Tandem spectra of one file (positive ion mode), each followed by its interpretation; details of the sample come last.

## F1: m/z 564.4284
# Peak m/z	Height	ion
97.101	24
102.985	231	C3H3O2S+
111.117	26
120.995	999	C3H5O3S+
193.017	183	C6H9O5S+
Result: Ion C30H62NO6S+, likely [M+NH4]+ of C30H58O6S; structure open. Observed at 16.7 min.
Possible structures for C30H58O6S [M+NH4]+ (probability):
- Propanoic acid, 3,3'-sulfonylbis-, didodecyl ester, CCCCCCCCCCCCOC(=O)CCS(=O)(=O)CCC(=O)OCCCCCCCCCCCC, p=46%
- none of these, p=54%

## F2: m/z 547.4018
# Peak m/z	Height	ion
102.985	274	C3H3O2S+
120.995	999	C3H5O3S+
193.017	125	C6H9O5S+
Result: Tentative composition C30H59O6S+. Observed at 16.8 min.

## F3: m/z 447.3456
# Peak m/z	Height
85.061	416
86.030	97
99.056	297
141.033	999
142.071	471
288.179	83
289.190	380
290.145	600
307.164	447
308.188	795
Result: Tentative composition C28H47O4+. A better scan would help confirm this. Some main peaks are unassigned, so the spectrum may be mixed. Observed at 15.1 min.

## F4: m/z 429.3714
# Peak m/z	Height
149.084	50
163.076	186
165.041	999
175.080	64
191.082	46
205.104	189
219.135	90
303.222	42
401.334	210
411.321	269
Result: Tentative composition C29H49O2+. A better scan would help confirm this. Some main peaks are unassigned, so the spectrum may be mixed. Observed at 15.8 min.

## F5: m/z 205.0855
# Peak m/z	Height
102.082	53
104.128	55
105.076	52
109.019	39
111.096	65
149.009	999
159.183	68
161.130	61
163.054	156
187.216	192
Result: Tentative composition C12H13O3+. A better scan would help confirm this. Some main peaks are unassigned, so the spectrum may be mixed. Observed at 16.8 min.

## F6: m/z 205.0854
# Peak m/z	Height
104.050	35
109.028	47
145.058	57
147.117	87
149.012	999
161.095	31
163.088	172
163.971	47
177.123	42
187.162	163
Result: Composition C12H13O3+; not identified further. A better scan would help confirm this. Some main peaks are unassigned, so the spectrum may be mixed. Observed at 16.3 min.

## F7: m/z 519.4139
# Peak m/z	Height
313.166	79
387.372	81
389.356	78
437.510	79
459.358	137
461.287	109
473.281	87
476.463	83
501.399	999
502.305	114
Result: Tentative composition C31H55N2O4+. Observed at 16.0 min.

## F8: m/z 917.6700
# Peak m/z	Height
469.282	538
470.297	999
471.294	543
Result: Tentative composition C56H92NaO8+. What was isolated is the M+2 isotope of that ion. Observed at 15.4 min.

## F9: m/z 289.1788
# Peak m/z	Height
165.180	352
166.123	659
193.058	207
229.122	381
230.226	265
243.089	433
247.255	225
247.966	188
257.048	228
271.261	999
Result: Tentative composition C18H25O3+. A better scan would help confirm this. Some main peaks are unassigned, so the spectrum may be mixed. Observed at 15.3 min.

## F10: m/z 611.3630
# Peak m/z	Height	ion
443.177	132	C28H28O3P+
499.239	999	C32H36O3P+
555.302	231	C36H44O3P+
Result: Tentative composition C40H52O3P+. Observed at 15.7 min.
Possible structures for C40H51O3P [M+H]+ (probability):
- CC(C)(C)c1ccc(OP(Oc2ccc(-c3ccccc3)cc2)Oc2ccc(C(C)(C)C)cc2C(C)(C)C)c(C(C)(C)C)c1 (in silico), p=10%
- none of these, p=90%

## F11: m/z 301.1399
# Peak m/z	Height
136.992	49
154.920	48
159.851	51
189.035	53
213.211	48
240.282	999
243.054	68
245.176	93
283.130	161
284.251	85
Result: Composition C16H22NaO4+; not identified further. This ion alone may not settle the call. Observed at 16.6 min.

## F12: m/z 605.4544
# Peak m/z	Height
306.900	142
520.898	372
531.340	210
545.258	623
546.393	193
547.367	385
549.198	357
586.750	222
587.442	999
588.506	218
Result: Tentative composition C40H61O4+. A better scan would help confirm this. Some main peaks are unassigned, so the spectrum may be mixed. Observed at 16.8 min.

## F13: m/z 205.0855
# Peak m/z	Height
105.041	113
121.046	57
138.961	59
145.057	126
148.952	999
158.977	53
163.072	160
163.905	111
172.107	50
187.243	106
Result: Tentative composition C12H13O3+. A better scan would help confirm this. Some main peaks are unassigned, so the spectrum may be mixed. Observed at 17.1 min.

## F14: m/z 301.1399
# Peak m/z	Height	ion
132.993	77
187.027	87
240.149	999	C15H21NaO+•
241.136	100
245.058	141
255.036	103
259.011	114
273.317	71
283.197	230
284.135	113
Result: Tentative composition C16H22NaO4+. Observed at 15.1 min.
Possible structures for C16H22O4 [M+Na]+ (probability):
- Dibutyl phthalate, CCCCOC(=O)c1ccccc1C(=O)OCCCC, p=10%
- none of these, p=90%

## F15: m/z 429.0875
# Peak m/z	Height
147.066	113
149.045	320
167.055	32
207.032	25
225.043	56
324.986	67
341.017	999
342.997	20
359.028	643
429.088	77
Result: Reads as siloxane background ion. Observed at 16.2 min.

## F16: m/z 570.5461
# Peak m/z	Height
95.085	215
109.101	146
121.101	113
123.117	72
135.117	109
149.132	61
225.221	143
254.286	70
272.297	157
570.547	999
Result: Small ions: 149.132 C11H17+, 135.117 C10H15+, 123.117 C9H15+, 121.101 C9H13+, 109.101 C8H13+, 95.085 C7H11+. Observed at 16.9 min.

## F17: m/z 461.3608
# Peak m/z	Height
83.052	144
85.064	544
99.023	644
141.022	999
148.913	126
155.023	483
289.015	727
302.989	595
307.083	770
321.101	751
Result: Composition C29H49O4+; not identified further. A better scan would help confirm this. Some main peaks are unassigned, so the spectrum may be mixed. Observed at 15.9 min.

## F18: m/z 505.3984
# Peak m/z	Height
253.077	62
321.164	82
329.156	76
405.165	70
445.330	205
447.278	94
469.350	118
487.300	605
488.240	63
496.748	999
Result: Tentative composition C30H53N2O4+. A better scan would help confirm this. Some main peaks are unassigned, so the spectrum may be mixed. Observed at 16.1 min.

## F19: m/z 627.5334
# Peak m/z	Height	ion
91.054	186	C7H7+
93.070	98	C7H9+
95.085	264	C7H11+
105.070	147	C8H9+
109.101	153	C8H13+
119.085	216	C9H11+
133.101	172	C10H13+
203.179	206	C15H23+
341.305	999	C21H41O3+
627.534	411	C41H71O4+ precursor
Result: Tentative composition C41H71O4+. Observed at 16.9 min.

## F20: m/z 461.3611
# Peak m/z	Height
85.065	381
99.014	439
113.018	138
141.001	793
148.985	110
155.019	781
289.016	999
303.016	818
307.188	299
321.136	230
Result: Composition C29H49O4+; not identified further. A better scan would help confirm this. Some main peaks are unassigned, so the spectrum may be mixed. Observed at 16.5 min.

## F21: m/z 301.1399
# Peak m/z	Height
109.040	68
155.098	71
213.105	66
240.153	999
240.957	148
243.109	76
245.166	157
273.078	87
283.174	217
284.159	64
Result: Composition C16H22NaO4+; not identified further. This ion alone may not settle the call. Observed at 16.2 min.

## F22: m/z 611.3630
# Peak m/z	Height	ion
443.177	121	C28H28O3P+
499.239	999	C32H36O3P+
555.302	258	C36H44O3P+
611.365	21	C40H52O3P+ precursor
Result: Tentative composition C40H52O3P+. Observed at 16.5 min.
Possible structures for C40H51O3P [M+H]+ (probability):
- CC(C)(C)c1ccc(OP(Oc2ccc(-c3ccccc3)cc2)Oc2ccc(C(C)(C)C)cc2C(C)(C)C)c(C(C)(C)C)c1 (in silico), p=10%
- none of these, p=90%

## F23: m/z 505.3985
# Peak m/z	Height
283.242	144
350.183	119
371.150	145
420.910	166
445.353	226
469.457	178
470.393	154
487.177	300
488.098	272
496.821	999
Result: Tentative composition C30H53N2O4+. A better scan would help confirm this. Some main peaks are unassigned, so the spectrum may be mixed. Observed at 15.2 min.

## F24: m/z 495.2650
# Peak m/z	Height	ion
327.077	144	C18H16O4P+
383.140	604	C22H24O4P+
439.203	999	C26H32O4P+
495.263	52	C30H40O4P+ precursor
Result: [M+H]+ of C30H39O4P; best candidate, uncertain: tris(4-tert-butylphenyl) phosphate, CC(C)(C)c1ccc(OP(=O)(Oc2ccc(C(C)(C)C)cc2)Oc2ccc(C(C)(C)C)cc2)cc1. Observed at 15.1 min.
Possible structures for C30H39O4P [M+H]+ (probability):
- tris(4-tert-butylphenyl) phosphate, CC(C)(C)c1ccc(OP(=O)(Oc2ccc(C(C)(C)C)cc2)Oc2ccc(C(C)(C)C)cc2)cc1, p=53%
- Tris(tert-butylphenyl) phosphate, CC(C)(C)c1ccccc1OP(=O)(Oc1ccccc1C(C)(C)C)Oc1ccccc1C(C)(C)C, p=9%
- tris[4-(2-methylpropyl)phenyl] phosphate, CC(C)Cc1ccc(OP(=O)(Oc2ccc(CC(C)C)cc2)Oc2ccc(CC(C)C)cc2)cc1, p=6%
- none of these, p=32%

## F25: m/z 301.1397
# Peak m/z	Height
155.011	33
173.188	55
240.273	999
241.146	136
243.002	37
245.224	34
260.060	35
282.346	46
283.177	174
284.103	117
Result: Composition C16H22NaO4+; not identified further. This ion alone may not settle the call. Observed at 15.7 min.

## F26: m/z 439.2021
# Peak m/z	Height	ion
327.078	572	C18H16O4P+
383.141	999	C22H24O4P+
439.203	601	C26H32O4P+ precursor
Result: Ion C26H32O4P+, likely [M+H]+ of C26H31O4P; structure open. Observed at 15.1 min.
Possible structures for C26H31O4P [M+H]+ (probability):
- bis(4-tert-butylphenyl) phenyl phosphate, CC(C)(C)c1ccc(OP(=O)(Oc2ccccc2)Oc2ccc(C(C)(C)C)cc2)cc1, p=30%
- bis(2-tert-butylphenyl) phenyl phosphate, CC(C)(C)c1ccccc1OP(=O)(Oc1ccccc1)Oc1ccccc1C(C)(C)C, p=12%
- (2,4-ditert-butylphenyl) diphenyl phosphate, CC(C)(C)c1ccc(OP(=O)(Oc2ccccc2)Oc2ccccc2)c(C(C)(C)C)c1, p=3%
- none of these, p=55%

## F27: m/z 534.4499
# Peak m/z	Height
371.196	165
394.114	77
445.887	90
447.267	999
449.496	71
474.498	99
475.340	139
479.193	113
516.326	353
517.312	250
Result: Tentative composition C33H60NO4+. A better scan would help confirm this. Some main peaks are unassigned, so the spectrum may be mixed. Observed at 15.4 min.

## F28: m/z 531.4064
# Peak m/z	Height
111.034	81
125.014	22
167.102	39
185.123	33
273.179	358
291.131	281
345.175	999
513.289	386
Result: Tentative composition C30H59O5S+. A better scan would help confirm this. Some main peaks are unassigned, so the spectrum may be mixed. Observed at 16.5 min.

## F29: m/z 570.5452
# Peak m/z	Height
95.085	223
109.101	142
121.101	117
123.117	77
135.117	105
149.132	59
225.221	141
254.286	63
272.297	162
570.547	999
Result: Small ions: 149.132 C11H17+, 135.117 C10H15+, 123.117 C9H15+, 121.101 C9H13+, 109.101 C8H13+, 95.085 C7H11+. Observed at 15.6 min.

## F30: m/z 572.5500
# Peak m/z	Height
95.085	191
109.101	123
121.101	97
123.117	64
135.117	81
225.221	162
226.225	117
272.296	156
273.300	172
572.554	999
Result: Small ions: 135.117 C10H15+, 123.117 C9H15+, 121.101 C9H13+, 109.101 C8H13+, 95.085 C7H11+. Observed at 15.5 min.

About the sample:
Acquired on: LTQ Velos ETD
Sample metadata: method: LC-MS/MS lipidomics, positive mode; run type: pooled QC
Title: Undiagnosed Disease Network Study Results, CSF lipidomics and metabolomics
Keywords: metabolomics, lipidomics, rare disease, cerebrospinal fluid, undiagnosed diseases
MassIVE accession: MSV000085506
